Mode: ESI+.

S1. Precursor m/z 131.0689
131.0702 100 C6H11O3+ (precursor)
113.0593 24 C6H9O2+
95.0573 10
113.9628 7
What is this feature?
Tentative composition C6H11O3+. (p = 0.72). RT 56 s.

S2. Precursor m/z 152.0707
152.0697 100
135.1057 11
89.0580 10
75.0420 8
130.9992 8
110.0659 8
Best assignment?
Tentative composition C8H10NO2+. RT 55 s.

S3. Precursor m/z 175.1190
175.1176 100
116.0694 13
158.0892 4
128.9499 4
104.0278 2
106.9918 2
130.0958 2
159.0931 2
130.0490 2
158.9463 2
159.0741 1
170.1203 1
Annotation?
[M+H]+ of C6H14N4O2; best candidate, uncertain: Arginine, NC(N)=NCCCC(N)C(=O)O. RT 47 s.

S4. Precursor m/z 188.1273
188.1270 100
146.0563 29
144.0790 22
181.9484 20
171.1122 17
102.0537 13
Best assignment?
Tentative composition C9H18NO3+. A better scan would help confirm this. RT 60 s.

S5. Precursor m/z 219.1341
219.1333 100 C9H19N2O4+ (precursor)
173.1300 70 C8H17N2O2+
132.1020 68 C6H14NO2+
114.0523 29
86.1013 24
188.0619 21
175.1062 18 C7H15N2O3+
106.0185 18
176.1193 18
157.0505 16
201.1207 14 C9H17N2O3+
What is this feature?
Likely formula C9H18N2O4 ([M+H]+, ion C9H19N2O4+). Likely class: Carboxylic acids and derivatives. A better scan would help confirm this. (p = 0.88). RT 47 s.
Structure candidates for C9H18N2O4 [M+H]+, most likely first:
  Serylleucine, CC(C)CC(NC(=O)C(N)CO)C(=O)O: 29%
  CC(C)CC(NC(=O)C(O)CN)C(=O)O: 6%
  other: 65%

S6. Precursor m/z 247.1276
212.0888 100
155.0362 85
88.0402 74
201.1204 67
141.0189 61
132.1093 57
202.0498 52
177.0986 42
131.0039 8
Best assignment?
Mass differences fit H2O + NH3 to 212.0888, CH2O2 to 201.1204. Small ions: 88.0402 C3H6NO2+. No formula scored well. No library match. RT 57 s.

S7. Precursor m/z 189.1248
143.1160 100 C7H15N2O+
132.1012 46 C6H14NO2+
171.1158 41
86.0956 38 C5H12N+
144.1259 23
143.0871 23
165.0564 22
175.1155 22
135.0391 20
152.1138 20
102.0565 15 C4H8NO2+
162.0067 12
165.9820 10
165.1778 6
82.0712 6
Best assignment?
[M+H]+ of C8H16N2O3; probably Gly-Leu, CC(C)CC(NC(=O)CN)C(=O)O or a near isomer. Likely class: Carboxylic acids and derivatives. A better scan would help confirm this. (p = 0.73). RT 53 s.
Structure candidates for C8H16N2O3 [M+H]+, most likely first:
  Gly-Leu, CC(C)CC(NC(=O)CN)C(=O)O: 73%
  Gly-Ile, CCC(C)C(NC(=O)CN)C(=O)O: 3%
  other: 24%

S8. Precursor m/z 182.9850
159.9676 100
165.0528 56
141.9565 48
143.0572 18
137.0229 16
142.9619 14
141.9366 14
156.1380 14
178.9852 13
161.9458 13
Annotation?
Likely inorganic or metal-containing ion. A better scan would help confirm this. (p = 0.77). RT 61 s.

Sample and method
Organism: Homo sapiens
MS platform: maXis
Preparation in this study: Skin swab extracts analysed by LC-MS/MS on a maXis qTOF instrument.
Sample metadata: material: skin swab extract
Study: skin swabs
